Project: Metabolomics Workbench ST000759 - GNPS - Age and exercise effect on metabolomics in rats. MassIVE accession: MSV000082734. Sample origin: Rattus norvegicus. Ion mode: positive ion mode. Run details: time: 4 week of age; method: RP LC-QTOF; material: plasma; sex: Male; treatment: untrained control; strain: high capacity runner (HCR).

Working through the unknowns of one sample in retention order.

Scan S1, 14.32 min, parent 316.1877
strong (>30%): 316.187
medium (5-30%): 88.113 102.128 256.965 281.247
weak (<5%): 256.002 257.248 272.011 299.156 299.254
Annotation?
Low-mass fragments fit 102.128 C6H16N+, 88.113 C5H14N+. No confident formula. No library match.

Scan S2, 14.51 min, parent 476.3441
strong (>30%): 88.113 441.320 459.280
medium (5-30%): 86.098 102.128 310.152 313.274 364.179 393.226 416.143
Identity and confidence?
Low-mass fragments fit 102.128 C6H16N+, 88.113 C5H14N+. No confident formula. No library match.

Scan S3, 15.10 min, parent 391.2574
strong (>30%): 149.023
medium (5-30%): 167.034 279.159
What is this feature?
Formula candidates: C22H35N2O4+ (87% of fragment height). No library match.

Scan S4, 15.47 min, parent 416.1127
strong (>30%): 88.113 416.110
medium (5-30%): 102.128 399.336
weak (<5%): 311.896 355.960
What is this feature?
Low-mass fragments fit 102.128 C6H16N+, 88.113 C5H14N+. No confident formula. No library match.

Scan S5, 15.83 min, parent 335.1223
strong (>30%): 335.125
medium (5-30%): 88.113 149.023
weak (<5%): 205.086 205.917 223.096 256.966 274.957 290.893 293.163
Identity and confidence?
Low-mass fragments fit 88.113 C5H14N+. Formula candidates: C16H19N2O6+ (51% of fragment height). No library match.

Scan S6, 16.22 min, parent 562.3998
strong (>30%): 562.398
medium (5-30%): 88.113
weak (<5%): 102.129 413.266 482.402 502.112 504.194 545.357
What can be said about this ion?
Low-mass fragments fit 102.129 C6H16N+, 88.113 C5H14N+. No confident formula. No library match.

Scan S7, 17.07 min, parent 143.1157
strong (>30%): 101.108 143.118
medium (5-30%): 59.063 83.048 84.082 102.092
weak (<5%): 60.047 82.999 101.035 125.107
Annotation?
Low-mass fragments fit 125.107 C7H13N2+, 101.108 C5H13N2+. No confident formula. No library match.

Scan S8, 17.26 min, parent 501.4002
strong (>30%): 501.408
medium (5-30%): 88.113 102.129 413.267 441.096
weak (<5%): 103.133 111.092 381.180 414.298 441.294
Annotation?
Low-mass fragments fit 111.092 C6H11N2+, 102.129 C6H16N+, 88.113 C5H14N+. No confident formula. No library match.

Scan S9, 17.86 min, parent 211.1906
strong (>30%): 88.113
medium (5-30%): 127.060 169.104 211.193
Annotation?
Low-mass fragments fit 88.113 C5H14N+. Formula candidates: C11H23N4+ (40% of fragment height). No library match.

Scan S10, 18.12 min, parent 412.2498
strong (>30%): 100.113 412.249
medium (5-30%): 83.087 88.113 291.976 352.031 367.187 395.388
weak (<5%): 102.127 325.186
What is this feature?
Low-mass fragments fit 102.127 C6H16N+, 100.113 C6H14N+, 88.113 C5H14N+, 83.087 C6H11+. Formula candidates: C22H38NO4S+ (46% of fragment height); C25H34NO4+ (42% of fragment height). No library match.

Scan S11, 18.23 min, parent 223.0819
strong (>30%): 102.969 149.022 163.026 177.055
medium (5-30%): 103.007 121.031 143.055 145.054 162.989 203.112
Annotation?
No confident formula. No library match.

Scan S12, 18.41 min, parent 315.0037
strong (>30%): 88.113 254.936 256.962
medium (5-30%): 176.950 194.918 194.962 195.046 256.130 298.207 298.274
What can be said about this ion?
Low-mass fragments fit 88.113 C5H14N+. No confident formula. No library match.

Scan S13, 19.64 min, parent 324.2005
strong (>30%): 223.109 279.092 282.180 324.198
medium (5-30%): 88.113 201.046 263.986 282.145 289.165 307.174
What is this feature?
Mass differences fit NH3 to 307.174, H2O + NH3 to 289.165. Low-mass fragments fit 88.113 C5H14N+. No confident formula. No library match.

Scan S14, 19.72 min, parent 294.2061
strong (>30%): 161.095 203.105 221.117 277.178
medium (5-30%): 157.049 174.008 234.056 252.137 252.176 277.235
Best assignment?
No confident formula. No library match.

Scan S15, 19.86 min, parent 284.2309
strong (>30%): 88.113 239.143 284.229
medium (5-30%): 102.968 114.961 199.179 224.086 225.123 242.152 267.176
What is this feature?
Low-mass fragments fit 88.113 C5H14N+. No confident formula. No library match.
